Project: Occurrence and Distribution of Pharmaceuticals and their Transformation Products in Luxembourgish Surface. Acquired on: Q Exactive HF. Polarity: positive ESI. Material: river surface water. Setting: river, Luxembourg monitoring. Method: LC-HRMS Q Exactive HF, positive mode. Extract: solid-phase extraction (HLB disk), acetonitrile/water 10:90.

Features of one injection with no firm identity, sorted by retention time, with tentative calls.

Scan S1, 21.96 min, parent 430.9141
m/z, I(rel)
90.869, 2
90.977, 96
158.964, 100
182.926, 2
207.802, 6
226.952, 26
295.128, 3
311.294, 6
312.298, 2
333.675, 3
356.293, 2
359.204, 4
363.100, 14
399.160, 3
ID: Reads as salt cluster ion (C6H6O12Na7+). Confidence 0.84.

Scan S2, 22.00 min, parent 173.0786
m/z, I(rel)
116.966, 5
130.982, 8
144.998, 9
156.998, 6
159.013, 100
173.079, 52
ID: Tentative composition C6H14NaO4+. This ion alone may not settle the call. Much of the strong signal is not assigned to this ion.

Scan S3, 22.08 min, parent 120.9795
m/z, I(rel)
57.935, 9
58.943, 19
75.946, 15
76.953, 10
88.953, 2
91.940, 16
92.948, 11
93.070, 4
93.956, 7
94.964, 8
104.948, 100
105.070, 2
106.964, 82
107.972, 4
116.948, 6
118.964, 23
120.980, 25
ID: Likely inorganic or metal-containing ion. Confidence 0.80.

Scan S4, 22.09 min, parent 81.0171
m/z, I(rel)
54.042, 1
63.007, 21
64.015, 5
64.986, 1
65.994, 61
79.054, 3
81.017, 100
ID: Losses from the precursor: H2O to 63.007.

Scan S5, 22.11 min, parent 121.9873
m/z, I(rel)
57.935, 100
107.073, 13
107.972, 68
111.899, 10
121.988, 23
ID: Likely inorganic or metal-containing ion. Confidence 0.80.

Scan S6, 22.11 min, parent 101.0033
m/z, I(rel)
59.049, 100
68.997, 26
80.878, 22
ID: Ion formula C2H6NaOS+; adduct and structure open. This ion alone may not settle the call.

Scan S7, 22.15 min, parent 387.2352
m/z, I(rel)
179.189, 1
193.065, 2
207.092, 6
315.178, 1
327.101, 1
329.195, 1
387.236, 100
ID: Tentative composition C18H36NaO7+.

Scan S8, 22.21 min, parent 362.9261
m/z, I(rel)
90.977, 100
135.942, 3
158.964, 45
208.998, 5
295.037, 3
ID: Likely inorganic or metal-containing ion. Confidence 0.65.

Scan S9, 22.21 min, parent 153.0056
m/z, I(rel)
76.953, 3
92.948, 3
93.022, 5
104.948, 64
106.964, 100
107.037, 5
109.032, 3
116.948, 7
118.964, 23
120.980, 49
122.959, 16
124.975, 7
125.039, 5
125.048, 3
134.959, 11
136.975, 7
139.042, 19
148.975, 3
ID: Likely inorganic or metal-containing ion. Confidence 0.80.

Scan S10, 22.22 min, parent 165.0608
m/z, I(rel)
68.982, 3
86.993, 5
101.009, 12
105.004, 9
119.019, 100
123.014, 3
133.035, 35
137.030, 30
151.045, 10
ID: Reads as magnesium adduct ion (MgC4H13O5+). Confidence 0.94.

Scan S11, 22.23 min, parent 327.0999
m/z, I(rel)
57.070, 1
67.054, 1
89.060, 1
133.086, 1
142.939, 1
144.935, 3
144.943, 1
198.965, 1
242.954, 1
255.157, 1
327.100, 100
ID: By mass alone: 133.086 C6H13O3+, 89.060 C4H9O2+, 67.054 C5H7+, 57.070 C4H9+. Possible markers: 133.086 (polyethylene glycol unit), 89.060 (polyethylene glycol unit).

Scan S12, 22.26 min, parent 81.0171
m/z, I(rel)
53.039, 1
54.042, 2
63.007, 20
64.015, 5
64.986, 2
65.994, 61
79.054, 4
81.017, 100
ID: Losses from the precursor: H2O to 63.007.

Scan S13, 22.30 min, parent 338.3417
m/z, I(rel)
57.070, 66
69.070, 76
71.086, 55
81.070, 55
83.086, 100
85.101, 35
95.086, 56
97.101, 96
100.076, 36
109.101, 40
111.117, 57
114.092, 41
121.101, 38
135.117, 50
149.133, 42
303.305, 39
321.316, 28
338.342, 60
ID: Likely formula C22H43NO ([M+H]+, ion C22H44NO+). Class: Fatty Acyls. Confidence 0.95.
Peak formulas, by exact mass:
  m/z 338.342 C22H44NO+ precursor
  m/z 321.316 C22H41O+ (loss of NH3)
  m/z 303.305 C22H39+ (loss of H2O + NH3)
  m/z 149.133 C11H17+ (loss of C11H27NO)
  m/z 135.117 C10H15+
  m/z 121.101 C9H13+
  m/z 114.092 C6H12NO+
  m/z 111.117 C8H15+
  m/z 109.101 C8H13+
  m/z 100.076 C5H10NO+
  m/z 97.101 C7H13+
  m/z 95.086 C7H11+
  m/z 85.101 C6H13+
  m/z 83.086 C6H11+
  m/z 81.070 C6H9+
  m/z 71.086 C5H11+
  m/z 69.070 C5H9+
  m/z 57.070 C4H9+

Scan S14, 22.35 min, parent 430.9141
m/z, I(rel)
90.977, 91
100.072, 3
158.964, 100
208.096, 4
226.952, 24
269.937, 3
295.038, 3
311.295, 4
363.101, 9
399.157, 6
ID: Reads as salt cluster ion (C6H6O12Na7+). Confidence 0.84.

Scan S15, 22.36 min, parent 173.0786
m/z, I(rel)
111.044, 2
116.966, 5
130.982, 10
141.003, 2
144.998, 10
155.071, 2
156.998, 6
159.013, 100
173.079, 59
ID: Tentative composition C6H14NaO4+. This ion alone may not settle the call. Much of the strong signal is not assigned to this ion.

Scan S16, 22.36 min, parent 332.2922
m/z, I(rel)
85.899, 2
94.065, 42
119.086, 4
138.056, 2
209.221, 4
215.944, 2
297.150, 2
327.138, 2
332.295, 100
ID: A weak lead: FA 20:1 amide, C20H39NO, [M+Na]+. This ion alone may not settle the call. Confidence 0.61.
Peak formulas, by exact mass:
  m/z 332.295 C20H39NNaO+ precursor
  m/z 119.086 C9H11+
  m/z 94.065 C6H8N+

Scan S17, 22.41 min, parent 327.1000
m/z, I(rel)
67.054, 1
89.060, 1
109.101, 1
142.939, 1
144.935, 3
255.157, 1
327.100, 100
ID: By mass alone: 109.101 C8H13+, 89.060 C4H9O2+, 67.054 C5H7+. Possible markers: 89.060 (polyethylene glycol unit).

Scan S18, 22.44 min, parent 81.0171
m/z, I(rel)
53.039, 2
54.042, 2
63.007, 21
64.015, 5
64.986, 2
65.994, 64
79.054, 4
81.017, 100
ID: Losses from the precursor: H2O to 63.007.

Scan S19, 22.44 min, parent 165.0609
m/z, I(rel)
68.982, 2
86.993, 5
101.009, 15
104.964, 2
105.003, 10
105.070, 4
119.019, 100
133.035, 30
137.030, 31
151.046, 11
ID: Reads as magnesium adduct ion (MgC4H13O5+). Confidence 0.94.

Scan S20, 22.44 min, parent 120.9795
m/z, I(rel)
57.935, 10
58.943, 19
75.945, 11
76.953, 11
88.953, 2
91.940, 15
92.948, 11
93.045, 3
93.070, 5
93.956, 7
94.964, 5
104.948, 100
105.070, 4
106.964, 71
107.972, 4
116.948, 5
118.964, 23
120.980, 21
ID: Likely inorganic or metal-containing ion. Confidence 0.80.

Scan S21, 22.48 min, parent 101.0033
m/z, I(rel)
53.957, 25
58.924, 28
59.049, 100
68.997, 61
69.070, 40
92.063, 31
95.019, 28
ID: Ion formula C2H6NaOS+; adduct and structure open. This ion alone may not settle the call.

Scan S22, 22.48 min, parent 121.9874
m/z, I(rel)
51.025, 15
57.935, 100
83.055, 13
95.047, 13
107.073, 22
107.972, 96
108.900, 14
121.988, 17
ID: Likely inorganic or metal-containing ion. Confidence 0.80.

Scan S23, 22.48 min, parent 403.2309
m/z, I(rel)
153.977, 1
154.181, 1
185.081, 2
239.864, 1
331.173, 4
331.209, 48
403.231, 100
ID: Tentative composition C18H36NaO8+. Confidence 0.51.
Peak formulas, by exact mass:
  m/z 403.231 C18H36NaO8+ precursor
  m/z 331.209 C15H32NaO6+ (loss of C3H4O2)
  m/z 331.173 C14H28NaO7+ (loss of C4H8O)

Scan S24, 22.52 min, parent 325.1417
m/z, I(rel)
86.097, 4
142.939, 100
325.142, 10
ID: Candidate ion formulas, none certain: C14H30O2PS2+, score 0.09.

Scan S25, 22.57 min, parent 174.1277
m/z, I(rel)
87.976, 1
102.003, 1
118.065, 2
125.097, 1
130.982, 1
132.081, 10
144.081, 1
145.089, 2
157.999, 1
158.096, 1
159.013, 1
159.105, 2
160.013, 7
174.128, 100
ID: [M+H]+ of C12H15N; best candidate, uncertain: 2,2,4-Trimethyl-1,2-dihydroquinoline, CC1=CC(C)(C)Nc2ccccc21. Confidence 0.67.
Peak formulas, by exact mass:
  m/z 174.128 C12H16N+ precursor
  m/z 159.105 C11H13N+•
  m/z 158.096 C11H12N+ (loss of CH4)
  m/z 145.089 C10H11N+•
  m/z 144.081 C10H10N+ (loss of C2H6)
  m/z 132.081 C9H10N+ (loss of C3H6)
  m/z 118.065 C8H8N+ (loss of C4H8)
Chance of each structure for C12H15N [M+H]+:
  67% 2,2,4-Trimethyl-1,2-dihydroquinoline, CC1=CC(C)(C)Nc2ccccc21
  33% none of these
